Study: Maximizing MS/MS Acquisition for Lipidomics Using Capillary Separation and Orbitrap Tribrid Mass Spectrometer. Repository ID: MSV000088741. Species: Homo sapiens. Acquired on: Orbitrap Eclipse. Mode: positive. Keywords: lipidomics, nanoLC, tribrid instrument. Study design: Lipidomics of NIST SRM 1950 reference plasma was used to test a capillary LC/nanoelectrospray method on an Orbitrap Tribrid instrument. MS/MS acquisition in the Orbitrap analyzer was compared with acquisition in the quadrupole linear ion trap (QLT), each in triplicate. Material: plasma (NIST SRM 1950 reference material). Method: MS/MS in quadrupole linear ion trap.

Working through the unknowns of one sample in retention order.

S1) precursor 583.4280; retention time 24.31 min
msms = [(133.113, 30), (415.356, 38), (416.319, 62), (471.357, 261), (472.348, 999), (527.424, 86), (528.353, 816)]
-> Tentative composition C37H60O3P+. This scan alone may not settle the call. Much of the strong signal is not assigned to this ion.

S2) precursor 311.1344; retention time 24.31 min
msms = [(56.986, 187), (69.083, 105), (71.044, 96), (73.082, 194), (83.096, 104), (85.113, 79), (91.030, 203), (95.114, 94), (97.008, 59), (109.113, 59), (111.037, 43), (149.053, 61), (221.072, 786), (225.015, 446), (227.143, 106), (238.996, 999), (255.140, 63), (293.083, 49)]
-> Likely siloxane background ion. This scan alone may not settle the call. Estimated probability 0.93.

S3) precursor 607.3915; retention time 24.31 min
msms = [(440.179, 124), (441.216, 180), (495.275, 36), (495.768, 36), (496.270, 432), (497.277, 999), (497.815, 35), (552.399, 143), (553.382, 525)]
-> Tentative composition C38H56O4P+. This scan alone may not settle the call.

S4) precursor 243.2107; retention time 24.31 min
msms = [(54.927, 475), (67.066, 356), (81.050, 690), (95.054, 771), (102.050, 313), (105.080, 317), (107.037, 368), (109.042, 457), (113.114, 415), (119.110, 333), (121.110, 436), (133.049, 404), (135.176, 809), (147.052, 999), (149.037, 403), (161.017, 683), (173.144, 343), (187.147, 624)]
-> The ion is C18H27+. This scan alone may not settle the call. Much of the strong signal is not assigned to this ion.

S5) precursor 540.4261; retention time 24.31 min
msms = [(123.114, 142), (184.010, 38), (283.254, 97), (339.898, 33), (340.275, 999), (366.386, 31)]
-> Tentative composition C31H58NO6+. This scan alone may not settle the call. Much of the strong signal is not assigned to this ion.

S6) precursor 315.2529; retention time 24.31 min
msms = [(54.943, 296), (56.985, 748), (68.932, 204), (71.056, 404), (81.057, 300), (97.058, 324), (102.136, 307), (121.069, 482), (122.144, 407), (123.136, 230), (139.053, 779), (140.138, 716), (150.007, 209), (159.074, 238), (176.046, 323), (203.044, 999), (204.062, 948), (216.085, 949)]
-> The ion is C18H35O4+. This scan alone may not settle the call. Much of the strong signal is not assigned to this ion.

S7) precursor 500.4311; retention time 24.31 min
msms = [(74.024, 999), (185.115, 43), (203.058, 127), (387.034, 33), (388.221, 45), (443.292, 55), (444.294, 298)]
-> Formula candidates: C29H58NO5+, score 0.13.

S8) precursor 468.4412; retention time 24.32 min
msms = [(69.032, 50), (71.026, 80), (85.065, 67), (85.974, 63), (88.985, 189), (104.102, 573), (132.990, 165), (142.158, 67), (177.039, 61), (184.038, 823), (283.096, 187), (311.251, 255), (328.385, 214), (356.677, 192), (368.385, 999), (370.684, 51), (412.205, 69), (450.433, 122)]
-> Tentative composition C29H58NO3+.

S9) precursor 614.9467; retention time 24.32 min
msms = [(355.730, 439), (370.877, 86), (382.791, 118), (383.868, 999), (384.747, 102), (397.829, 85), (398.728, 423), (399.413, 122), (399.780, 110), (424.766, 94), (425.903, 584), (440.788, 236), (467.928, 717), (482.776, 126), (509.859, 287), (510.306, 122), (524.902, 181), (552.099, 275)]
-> Likely inorganic or metal-containing ion. Estimated probability 0.65.

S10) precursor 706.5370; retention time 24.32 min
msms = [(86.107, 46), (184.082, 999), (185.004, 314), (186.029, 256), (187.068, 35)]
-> The ion is C38H77NO8P+. This scan alone may not settle the call.

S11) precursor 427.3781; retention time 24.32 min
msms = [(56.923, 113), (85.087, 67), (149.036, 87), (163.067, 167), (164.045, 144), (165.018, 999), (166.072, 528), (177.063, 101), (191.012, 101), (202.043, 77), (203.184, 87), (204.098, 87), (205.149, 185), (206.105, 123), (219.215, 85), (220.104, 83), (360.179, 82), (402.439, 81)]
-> Tentative composition C26H51O4+. Much of the strong signal is not assigned to this ion.

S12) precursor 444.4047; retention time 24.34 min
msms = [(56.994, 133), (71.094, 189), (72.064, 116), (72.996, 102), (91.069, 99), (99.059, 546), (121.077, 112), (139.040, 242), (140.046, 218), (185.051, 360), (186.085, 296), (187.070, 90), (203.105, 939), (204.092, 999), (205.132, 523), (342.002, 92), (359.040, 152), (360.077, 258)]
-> Tentative composition C26H54NO4+.

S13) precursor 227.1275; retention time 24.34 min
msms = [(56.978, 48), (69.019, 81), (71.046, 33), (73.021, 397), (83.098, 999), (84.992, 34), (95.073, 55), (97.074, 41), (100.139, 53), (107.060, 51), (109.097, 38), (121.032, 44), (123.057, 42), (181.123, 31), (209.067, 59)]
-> The ion is C12H19O4+. This scan alone may not settle the call. Much of the strong signal is not assigned to this ion.

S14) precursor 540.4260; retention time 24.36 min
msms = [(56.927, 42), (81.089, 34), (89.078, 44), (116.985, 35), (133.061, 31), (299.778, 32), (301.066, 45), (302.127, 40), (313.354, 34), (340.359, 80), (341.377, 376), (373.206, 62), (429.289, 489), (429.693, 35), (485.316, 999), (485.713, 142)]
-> Tentative composition C31H58NO6+. This scan alone may not settle the call. Much of the strong signal is not assigned to this ion.

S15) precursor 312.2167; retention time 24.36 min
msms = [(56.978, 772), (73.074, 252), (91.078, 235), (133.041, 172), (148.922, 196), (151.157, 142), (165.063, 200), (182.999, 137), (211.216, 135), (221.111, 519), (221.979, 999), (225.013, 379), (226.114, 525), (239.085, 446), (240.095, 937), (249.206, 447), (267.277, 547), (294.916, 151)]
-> Tentative composition C17H30NO4+. Much of the strong signal is not assigned to this ion.

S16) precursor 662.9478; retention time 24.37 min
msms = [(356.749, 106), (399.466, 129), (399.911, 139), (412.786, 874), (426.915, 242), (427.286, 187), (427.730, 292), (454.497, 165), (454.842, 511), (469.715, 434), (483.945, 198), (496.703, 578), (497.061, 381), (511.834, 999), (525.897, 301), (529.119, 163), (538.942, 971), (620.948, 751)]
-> Likely inorganic or metal-containing ion. Estimated probability 0.65.

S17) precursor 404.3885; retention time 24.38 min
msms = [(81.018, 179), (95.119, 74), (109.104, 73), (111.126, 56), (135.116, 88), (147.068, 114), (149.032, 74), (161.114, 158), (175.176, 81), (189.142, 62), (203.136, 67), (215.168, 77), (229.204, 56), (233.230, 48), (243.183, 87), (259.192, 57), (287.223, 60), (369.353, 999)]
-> Tentative composition C27H50NO+.

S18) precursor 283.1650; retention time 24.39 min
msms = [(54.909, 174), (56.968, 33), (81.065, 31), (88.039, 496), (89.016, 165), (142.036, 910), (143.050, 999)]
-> Tentative composition C14H23N2O4+. This scan alone may not settle the call. Estimated probability 0.71.
Peaks:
  142.036: C5H6N2O3+•
  88.039: C3H6NO2+
Chance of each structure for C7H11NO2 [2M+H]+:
  1-morpholin-4-ylprop-2-en-1-one, C=CC(=O)N1CCOCC1, p=24%
  other, p=76%

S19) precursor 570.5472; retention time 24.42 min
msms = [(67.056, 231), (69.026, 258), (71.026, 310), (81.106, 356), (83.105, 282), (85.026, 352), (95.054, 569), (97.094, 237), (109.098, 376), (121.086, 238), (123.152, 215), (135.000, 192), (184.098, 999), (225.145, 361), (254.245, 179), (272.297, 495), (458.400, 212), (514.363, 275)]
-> Unknown.

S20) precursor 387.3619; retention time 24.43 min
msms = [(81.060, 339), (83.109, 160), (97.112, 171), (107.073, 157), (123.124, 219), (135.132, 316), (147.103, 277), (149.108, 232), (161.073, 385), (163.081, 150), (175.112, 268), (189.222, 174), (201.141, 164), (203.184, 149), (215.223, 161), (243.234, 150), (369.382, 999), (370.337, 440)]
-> The ion is C27H47O+. This scan alone may not settle the call. Much of the strong signal is not assigned to this ion.

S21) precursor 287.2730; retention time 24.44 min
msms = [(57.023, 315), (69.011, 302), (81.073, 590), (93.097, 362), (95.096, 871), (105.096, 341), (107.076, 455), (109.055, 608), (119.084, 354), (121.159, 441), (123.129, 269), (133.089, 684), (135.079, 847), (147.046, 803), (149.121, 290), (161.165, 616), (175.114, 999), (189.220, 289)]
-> The ion is C21H35+. This scan alone may not settle the call. Much of the strong signal is not assigned to this ion.

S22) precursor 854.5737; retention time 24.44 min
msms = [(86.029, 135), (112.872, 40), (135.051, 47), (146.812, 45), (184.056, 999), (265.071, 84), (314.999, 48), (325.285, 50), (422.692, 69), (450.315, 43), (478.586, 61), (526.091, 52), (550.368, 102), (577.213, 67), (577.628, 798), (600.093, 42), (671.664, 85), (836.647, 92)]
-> Tentative composition C43H85NO13P+. Another ion of the same compound would help confirm this.

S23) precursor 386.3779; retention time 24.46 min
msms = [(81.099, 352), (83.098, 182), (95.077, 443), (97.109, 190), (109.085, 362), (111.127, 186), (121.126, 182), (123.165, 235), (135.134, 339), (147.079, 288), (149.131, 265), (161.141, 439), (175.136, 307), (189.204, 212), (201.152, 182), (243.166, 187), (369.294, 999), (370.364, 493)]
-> The ion is C27H48N+. This scan alone may not settle the call. Much of the strong signal is not assigned to this ion.

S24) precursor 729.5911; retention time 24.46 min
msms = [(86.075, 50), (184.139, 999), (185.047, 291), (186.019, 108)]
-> The ion is C41H82N2O6P+. This scan alone may not settle the call.

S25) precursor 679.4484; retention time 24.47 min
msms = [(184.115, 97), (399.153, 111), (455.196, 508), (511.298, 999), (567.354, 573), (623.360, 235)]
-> Tentative composition C42H64O5P+. This scan alone may not settle the call.
